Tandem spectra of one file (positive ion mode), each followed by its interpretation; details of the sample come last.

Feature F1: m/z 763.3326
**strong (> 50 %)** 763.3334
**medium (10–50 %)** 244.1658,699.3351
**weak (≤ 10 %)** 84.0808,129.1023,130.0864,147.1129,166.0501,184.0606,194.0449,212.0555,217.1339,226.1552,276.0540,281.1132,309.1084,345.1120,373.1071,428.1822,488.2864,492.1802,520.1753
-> Ion formula probably C35H51N6O11S+. It comes off at 280 s.
Fragment ions: 763.3334: precursor; 699.3351: C34H47N6O10+; 520.1753: C24H30N3O8S+; 492.1802: C23H30N3O7S+; 281.1132: C13H17N2O5+; 244.1658: C11H22N3O3+; 226.1552: C11H20N3O2+; 217.1339: C13H17N2O+; 212.0555: C9H10NO5+; 194.0449: C9H8NO4+; 184.0606: C8H10NO4+; 166.0501: C8H8NO3+; 147.1129: C6H15N2O2+; 130.0864: C6H12NO2+; 129.1023: C6H13N2O+; 84.0808: C5H10N+

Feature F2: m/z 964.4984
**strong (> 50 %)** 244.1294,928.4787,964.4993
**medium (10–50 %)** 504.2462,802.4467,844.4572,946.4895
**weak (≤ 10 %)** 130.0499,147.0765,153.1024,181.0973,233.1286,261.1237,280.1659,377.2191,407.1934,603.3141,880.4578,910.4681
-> Precursor loses 2 H2O to 928.4787, 3 H2O to 910.4681, C6H10O5 to 802.4467. By mass alone: 153.1024 C8H13N2O+, 147.0765 C5H11N2O3+, 130.0499 C5H8NO3+. No formula scored well. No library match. It comes off at 284 s.

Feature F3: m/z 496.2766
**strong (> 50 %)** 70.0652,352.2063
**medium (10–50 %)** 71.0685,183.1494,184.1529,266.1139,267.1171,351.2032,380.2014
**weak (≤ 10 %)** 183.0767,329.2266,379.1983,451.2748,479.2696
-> C23H38N5O7+; most likely C23H37N5O7 as [M+H]+. No structure assigned. It comes off at 286 s.
Fragment ions: 379.1983: C18H27N4O5+; 351.2032: C17H27N4O4+; 266.1139: C12H16N3O4+; 183.1494: C10H19N2O+; 183.0767: C8H11N2O3+; 70.0652: C4H8N+

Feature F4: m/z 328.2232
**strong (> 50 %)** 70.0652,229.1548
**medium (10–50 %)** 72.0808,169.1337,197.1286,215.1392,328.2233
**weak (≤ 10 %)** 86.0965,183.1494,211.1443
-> [M+H]+ of C16H29N3O4; a weak lead is Diprotin B, CC(C)CC(NC(=O)C1CCCN1C(=O)C(N)C(C)C)C(=O)O or something close to it. Likely class: Carboxylic acids and derivatives. It comes off at 286 s.
Fragment ions: 328.2233: precursor; 229.1548: C11H21N2O3+; 215.1392: C10H19N2O3+; 211.1443: C11H19N2O2+; 197.1286: C10H17N2O2+; 183.1494: C10H19N2O+; 169.1337: C9H17N2O+; 86.0965: C5H12N+; 72.0808: C4H10N+; 70.0652: C4H8N+
Structure candidates for C16H29N3O4 [M+H]+, most likely first: Diprotin B, CC(C)CC(NC(=O)C1CCCN1C(=O)C(N)C(C)C)C(=O)O, p=30%; CCC(C)C(NC(=O)C1CCCN1C(=O)C(N)C(C)C)C(=O)O, p=11%; something else, p=59%

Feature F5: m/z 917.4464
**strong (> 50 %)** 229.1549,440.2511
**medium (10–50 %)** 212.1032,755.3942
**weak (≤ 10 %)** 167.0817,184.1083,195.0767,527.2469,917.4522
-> Precursor loses C6H10O5 to 755.3942. By mass alone: 167.0817 C8H11N2O2+. No formula scored well. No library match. It comes off at 291 s.

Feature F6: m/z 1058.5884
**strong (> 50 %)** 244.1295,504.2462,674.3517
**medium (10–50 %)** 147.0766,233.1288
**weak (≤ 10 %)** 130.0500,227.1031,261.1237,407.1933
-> By mass alone: 147.0766 C5H11N2O3+, 130.0500 C5H8NO3+. No formula scored well. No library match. It comes off at 293 s.

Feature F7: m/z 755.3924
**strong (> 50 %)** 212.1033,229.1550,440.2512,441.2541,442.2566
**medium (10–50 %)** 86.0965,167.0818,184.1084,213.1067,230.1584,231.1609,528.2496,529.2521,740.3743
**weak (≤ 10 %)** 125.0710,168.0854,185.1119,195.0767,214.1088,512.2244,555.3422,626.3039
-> Ion formula probably C33H55N8O12+. It comes off at 302 s.
Fragment ions: 626.3039: C28H44N5O11+; 512.2244: C23H34N3O10+; 442.2566: C22H32N7O3+; 229.1550: C11H21N2O3+; 212.1033: C9H14N3O3+; 195.0767: C9H11N2O3+; 184.1084: C8H14N3O2+; 167.0818: C8H11N2O2+; 125.0710: C6H9N2O+; 86.0965: C5H12N+

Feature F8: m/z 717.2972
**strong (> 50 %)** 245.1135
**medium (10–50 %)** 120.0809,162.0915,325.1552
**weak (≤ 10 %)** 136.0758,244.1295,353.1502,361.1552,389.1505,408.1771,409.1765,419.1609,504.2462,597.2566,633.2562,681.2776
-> By mass alone: 136.0758 C8H10NO+, 120.0809 C8H10N+. No formula scored well. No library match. It comes off at 303 s.

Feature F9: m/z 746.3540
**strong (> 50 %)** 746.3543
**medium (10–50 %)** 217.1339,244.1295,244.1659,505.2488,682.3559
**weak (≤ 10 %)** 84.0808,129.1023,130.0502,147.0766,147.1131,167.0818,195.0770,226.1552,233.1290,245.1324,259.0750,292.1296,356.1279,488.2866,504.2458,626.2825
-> C35H52N7O9S+; most likely C35H51N7O9S as [M+H]+. No structure assigned. This scan alone may not settle the call. It comes off at 303 s.
Fragment ions: 746.3543: precursor; 682.3559: C34H48N7O8+; 626.2825: C31H40N5O9+; 244.1659: C11H22N3O3+; 233.1290: C13H17N2O2+; 226.1552: C11H20N3O2+; 217.1339: C13H17N2O+; 195.0770: C9H11N2O3+; 167.0818: C8H11N2O2+; 147.1131: C6H15N2O2+; 147.0766: C5H11N2O3+; 130.0502: C5H8NO3+; 129.1023: C6H13N2O+; 84.0808: C5H10N+
Structure candidates for C35H51N7O9S [M+H]+, most likely first: CS(=O)CCC(NC(=O)C1CCC(=O)N1)C(=O)N1CCCC1C(=O)NC(Cc1ccccc1)C(=O)N1CCCC1C(=O)NC(CCCCN)C(=O)O (in silico), p=13%; something else, p=87%

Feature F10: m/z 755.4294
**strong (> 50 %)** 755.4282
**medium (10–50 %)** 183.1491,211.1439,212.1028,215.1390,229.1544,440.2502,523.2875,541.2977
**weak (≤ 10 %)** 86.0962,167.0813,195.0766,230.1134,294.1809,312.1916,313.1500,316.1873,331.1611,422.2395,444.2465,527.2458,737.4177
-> Precursor loses H2O to 737.4177. By mass alone: 167.0813 C8H11N2O2+, 86.0962 C5H12N+. Formula candidates: C34H59N8O11+ (100% of fragment height). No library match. It comes off at 305 s.

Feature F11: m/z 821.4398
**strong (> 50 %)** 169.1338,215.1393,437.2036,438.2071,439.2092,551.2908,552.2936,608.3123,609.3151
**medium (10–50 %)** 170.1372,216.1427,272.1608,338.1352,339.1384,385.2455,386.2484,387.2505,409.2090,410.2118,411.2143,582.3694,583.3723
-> C38H61N8O12+; most likely C38H60N8O12 as [M+H]+. No structure assigned. It comes off at 307 s.
Fragment ions: 608.3123: C25H46N5O12+; 411.2143: C21H27N6O3+; 410.2118: C28H28NO2+; 387.2505: C20H31N6O2+; 339.1384: C24H19O2+; 215.1393: C10H19N2O3+; 169.1338: C9H17N2O+
Structure candidates for C38H60N8O12 [M+H]+, most likely first: CC(C)CC(NC(=O)C(NC(=O)C1CCCN1C(=O)C(CCC(=O)O)NC(=O)C1CCC(=O)N1)C(C)C)C(=O)NCC(=O)N1CCCC1C(=O)NC(C(=O)O)C(C)C (in silico), p=13%; something else, p=87%

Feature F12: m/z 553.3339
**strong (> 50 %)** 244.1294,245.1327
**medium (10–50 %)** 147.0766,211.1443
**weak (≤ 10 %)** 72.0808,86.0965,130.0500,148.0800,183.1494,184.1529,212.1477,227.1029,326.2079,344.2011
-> [M+H]+ of C26H44N6O7; a weak lead is CC(C)CC(N)C(=O)N1CCCC1C(=O)NC(C(=O)N1CCCC1C(=O)NC(CCC(N)=O)C(=O)O)C(C)C or something close to it. It comes off at 311 s.
Fragment ions: 326.2079: C16H28N3O4+; 245.1327: C19H17+; 244.1294: C10H18N3O4+; 211.1443: C11H19N2O2+; 183.1494: C10H19N2O+; 147.0766: C5H11N2O3+; 130.0500: C5H8NO3+; 86.0965: C5H12N+; 72.0808: C4H10N+
Structure candidates for C26H44N6O7 [M+H]+, most likely first: CC(C)CC(N)C(=O)N1CCCC1C(=O)NC(C(=O)N1CCCC1C(=O)NC(CCC(N)=O)C(=O)O)C(C)C, p=52%; CCC(C)C(N)C(=O)N1CCCC1C(=O)NC(C(=O)N1CCCC1C(=O)NC(CCC(N)=O)C(=O)O)C(C)C (in silico), p=7%; something else, p=41%

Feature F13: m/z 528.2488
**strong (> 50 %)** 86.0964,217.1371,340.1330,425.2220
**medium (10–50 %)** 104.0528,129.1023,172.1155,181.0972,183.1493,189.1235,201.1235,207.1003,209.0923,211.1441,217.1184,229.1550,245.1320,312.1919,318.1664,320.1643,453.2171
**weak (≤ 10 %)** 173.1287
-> Precursor loses C2H5NO2 to 453.2171. By mass alone: 173.1287 C8H17N2O2+, 129.1023 C6H13N2O+, 86.0964 C5H12N+. Formula candidates: C23H38N5O7S+ (100% of fragment height). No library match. It comes off at 314 s.

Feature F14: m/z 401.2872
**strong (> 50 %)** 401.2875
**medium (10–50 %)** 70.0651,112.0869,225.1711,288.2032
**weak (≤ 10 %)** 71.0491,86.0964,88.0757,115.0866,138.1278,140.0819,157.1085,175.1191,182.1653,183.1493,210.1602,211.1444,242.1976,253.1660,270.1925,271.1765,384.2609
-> [M+H]+ of C18H36N6O4; a weak lead is Arg-Ile-Ile, CCC(C)C(NC(=O)C(NC(=O)C(N)CCCN=C(N)N)C(C)CC)C(=O)O or something close to it. It comes off at 315 s.
Fragment ions: 401.2875: precursor; 384.2609: C18H34N5O4+; 288.2032: C12H26N5O3+; 271.1765: C12H23N4O3+; 270.1925: C12H24N5O2+; 253.1660: C12H21N4O2+; 242.1976: C11H24N5O+; 225.1711: C11H21N4O+; 211.1444: C11H19N2O2+; 210.1602: C11H20N3O+; 183.1493: C10H19N2O+; 182.1653: C10H20N3+; 175.1191: C6H15N4O2+; 157.1085: C6H13N4O+; 140.0819: C6H10N3O+; 138.1278: C9H16N+; 115.0866: C5H11N2O+; 112.0869: C5H10N3+; 88.0757: C4H10NO+; 86.0964: C5H12N+; 71.0491: C4H7O+; 70.0651: C4H8N+
Structure candidates for C18H36N6O4 [M+H]+, most likely first: Arg-Ile-Ile, CCC(C)C(NC(=O)C(NC(=O)C(N)CCCN=C(N)N)C(C)CC)C(=O)O, p=10%; Arg-Leu-Leu, CC(C)CC(NC(=O)C(CC(C)C)NC(=O)C(N)CCCN=C(N)N)C(=O)O, p=5%; Arg-Leu-Ile, CCC(C)C(NC(=O)C(CC(C)C)NC(=O)C(N)CCCN=C(N)N)C(=O)O, p=4%; something else, p=81%

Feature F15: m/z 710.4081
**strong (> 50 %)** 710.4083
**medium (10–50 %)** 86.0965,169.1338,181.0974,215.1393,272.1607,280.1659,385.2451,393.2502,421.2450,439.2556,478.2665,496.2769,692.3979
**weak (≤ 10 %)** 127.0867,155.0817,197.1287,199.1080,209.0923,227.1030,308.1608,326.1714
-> [M+H]+ of C33H55N7O10; a weak lead is CC(C)CC(NC(=O)C(NC(=O)C1CCCN1C(=O)C(N)CCC(=O)O)C(C)C)C(=O)NCC(=O)N1CCCC1C(=O)NC(C(=O)O)C(C)C or something close to it. It comes off at 317 s.
Fragment ions: 710.4083: precursor; 692.3979: C33H54N7O9+; 496.2769: C23H38N5O7+; 478.2665: C23H36N5O6+; 439.2556: C21H35N4O6+; 421.2450: C21H33N4O5+; 393.2502: C20H33N4O4+; 385.2451: C18H33N4O5+; 280.1659: C14H22N3O3+; 215.1393: C10H19N2O3+; 209.0923: C10H13N2O3+; 199.1080: C9H15N2O3+; 197.1287: C10H17N2O2+; 181.0974: C9H13N2O2+; 169.1338: C9H17N2O+; 155.0817: C7H11N2O2+; 127.0867: C6H11N2O+; 86.0965: C5H12N+
Structure candidates for C33H55N7O10 [M+H]+, most likely first: CC(C)CC(NC(=O)C(NC(=O)C1CCCN1C(=O)C(N)CCC(=O)O)C(C)C)C(=O)NCC(=O)N1CCCC1C(=O)NC(C(=O)O)C(C)C, p=64%; something else, p=36%

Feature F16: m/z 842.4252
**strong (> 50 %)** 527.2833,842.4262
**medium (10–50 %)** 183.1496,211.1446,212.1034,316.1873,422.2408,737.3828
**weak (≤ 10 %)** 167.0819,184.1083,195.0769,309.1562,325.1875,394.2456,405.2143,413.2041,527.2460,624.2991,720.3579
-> Ion formula probably C36H60N9O14+. It comes off at 318 s.
Fragment ions: 842.4262: precursor; 737.3828: C33H53N8O11+; 624.2991: C27H42N7O10+; 527.2460: C22H35N6O9+; 405.2143: C21H25N8O+; 212.1034: C9H14N3O3+; 211.1446: C11H19N2O2+; 195.0769: C9H11N2O3+; 184.1083: C8H14N3O2+; 183.1496: C10H19N2O+; 167.0819: C8H11N2O2+

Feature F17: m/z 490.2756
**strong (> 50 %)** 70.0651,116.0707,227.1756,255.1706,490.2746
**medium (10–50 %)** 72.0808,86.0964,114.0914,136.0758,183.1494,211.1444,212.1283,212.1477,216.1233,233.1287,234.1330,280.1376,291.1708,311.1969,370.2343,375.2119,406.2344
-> C22H40N3O9+; most likely C22H39N3O9 as [M+H]+. No structure assigned. Likely class: Carboxylic acids and derivatives. It comes off at 318 s.
Fragment ions: 490.2746: precursor; 406.2344: C21H32N3O5+; 375.2119: C17H31N2O7+; 370.2343: C18H32N3O5+; 311.1969: C16H27N2O4+; 255.1706: C13H23N2O3+; 234.1330: C10H20NO5+; 233.1287: C13H17N2O2+; 227.1756: C12H23N2O2+; 216.1233: C10H18NO4+; 212.1283: C11H18NO3+; 211.1444: C11H19N2O2+; 183.1494: C10H19N2O+; 136.0758: C8H10NO+; 116.0707: C5H10NO2+; 114.0914: C6H12NO+; 86.0964: C5H12N+; 72.0808: C4H10N+; 70.0651: C4H8N+

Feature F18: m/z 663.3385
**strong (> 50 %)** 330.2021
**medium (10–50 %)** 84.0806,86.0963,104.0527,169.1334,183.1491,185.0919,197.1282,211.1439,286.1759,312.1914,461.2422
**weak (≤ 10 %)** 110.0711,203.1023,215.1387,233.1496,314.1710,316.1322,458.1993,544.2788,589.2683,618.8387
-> By mass alone: 169.1334 C9H17N2O+, 110.0711 C5H8N3+, 86.0963 C5H12N+, 84.0806 C5H10N+. Formula candidates: C36H47N4O8+ (88% of fragment height). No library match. It comes off at 320 s.

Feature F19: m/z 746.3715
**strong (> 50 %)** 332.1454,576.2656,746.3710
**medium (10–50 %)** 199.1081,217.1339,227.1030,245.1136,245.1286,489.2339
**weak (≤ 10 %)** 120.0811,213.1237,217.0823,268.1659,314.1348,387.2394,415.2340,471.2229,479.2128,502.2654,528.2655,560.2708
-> By mass alone: 120.0811 C8H10N+. Formula candidates: C34H56N3O15+ (100% of fragment height). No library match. It comes off at 326 s.

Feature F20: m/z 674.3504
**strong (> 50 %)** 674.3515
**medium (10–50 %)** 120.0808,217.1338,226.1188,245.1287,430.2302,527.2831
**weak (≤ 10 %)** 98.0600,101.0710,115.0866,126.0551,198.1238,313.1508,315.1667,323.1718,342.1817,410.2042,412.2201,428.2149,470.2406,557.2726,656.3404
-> Likely CC(C)C(NC(=O)C(CO)NC(=O)C(CCC(N)=O)NC(=O)C1CCCN1C(=O)C1CCCN1C(=O)C(N)Cc1ccccc1)C(=O)O or a close isomer (C32H47N7O9, [M+H]+). It comes off at 326 s.
Fragment ions: 674.3515: precursor; 656.3404: C32H46N7O8+; 527.2831: C23H39N6O8+; 430.2302: C18H32N5O7+; 342.1817: C19H24N3O3+; 323.1718: C15H23N4O4+; 315.1667: C13H23N4O5+; 313.1508: C13H21N4O5+; 245.1287: C14H17N2O2+; 226.1188: C10H16N3O3+; 217.1338: C13H17N2O+; 198.1238: C9H16N3O2+; 126.0551: C6H8NO2+; 120.0808: C8H10N+; 115.0866: C5H11N2O+; 101.0710: C4H9N2O+; 98.0600: C5H8NO+
Structure candidates for C32H47N7O9 [M+H]+, most likely first: CC(C)C(NC(=O)C(CO)NC(=O)C(CCC(N)=O)NC(=O)C1CCCN1C(=O)C1CCCN1C(=O)C(N)Cc1ccccc1)C(=O)O, p=75%; something else, p=25%

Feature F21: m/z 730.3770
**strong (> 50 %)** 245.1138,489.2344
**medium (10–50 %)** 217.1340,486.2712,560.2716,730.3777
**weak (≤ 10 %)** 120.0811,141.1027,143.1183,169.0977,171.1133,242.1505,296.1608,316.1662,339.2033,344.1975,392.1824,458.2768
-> C35H52N7O10+; most likely C35H51N7O10 as [M+H]+. No structure assigned. It comes off at 326 s.
Fragment ions: 730.3777: precursor; 560.2716: C27H38N5O8+; 489.2344: C24H33N4O7+; 486.2712: C25H36N5O5+; 458.2768: C24H36N5O4+; 344.1975: C19H26N3O3+; 339.2033: C16H27N4O4+; 316.1662: C17H22N3O3+; 242.1505: C11H20N3O3+; 217.1340: C13H17N2O+; 171.1133: C8H15N2O2+; 169.0977: C8H13N2O2+; 143.1183: C7H15N2O+; 141.1027: C7H13N2O+; 120.0811: C8H10N+

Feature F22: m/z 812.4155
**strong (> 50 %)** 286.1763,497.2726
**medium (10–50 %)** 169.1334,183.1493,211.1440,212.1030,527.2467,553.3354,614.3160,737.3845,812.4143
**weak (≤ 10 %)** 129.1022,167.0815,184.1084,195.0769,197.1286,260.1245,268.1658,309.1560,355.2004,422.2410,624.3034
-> C35H58N9O13+; most likely C35H57N9O13 as [M+H]+. No structure assigned. It comes off at 328 s.
Fragment ions: 812.4143: precursor; 624.3034: C32H42N5O8+; 527.2467: C22H35N6O9+; 422.2410: C21H28N9O+; 286.1763: C13H24N3O4+; 268.1658: C13H22N3O3+; 212.1030: C9H14N3O3+; 211.1440: C11H19N2O2+; 197.1286: C10H17N2O2+; 195.0769: C9H11N2O3+; 184.1084: C8H14N3O2+; 183.1493: C10H19N2O+; 169.1334: C9H17N2O+; 167.0815: C8H11N2O2+; 129.1022: C6H13N2O+

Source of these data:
Acquired on: Orbitrap Fusion Lumos
Study design: Bifidobacterium longum was grown for 8 hours with or without a bile salt hydrolase inhibitor (GR-7) and with cholic acid and deoxycholic acid. The study examines how inhibiting bile salt hydrolase changes the metabolome, with media and blank controls.
Preparation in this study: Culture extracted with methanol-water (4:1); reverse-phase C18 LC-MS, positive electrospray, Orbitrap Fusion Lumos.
Material: culture
Run type: medium control
Method: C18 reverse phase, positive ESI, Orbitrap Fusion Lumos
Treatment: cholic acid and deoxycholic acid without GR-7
Extract: methanol-water (4:1)
Data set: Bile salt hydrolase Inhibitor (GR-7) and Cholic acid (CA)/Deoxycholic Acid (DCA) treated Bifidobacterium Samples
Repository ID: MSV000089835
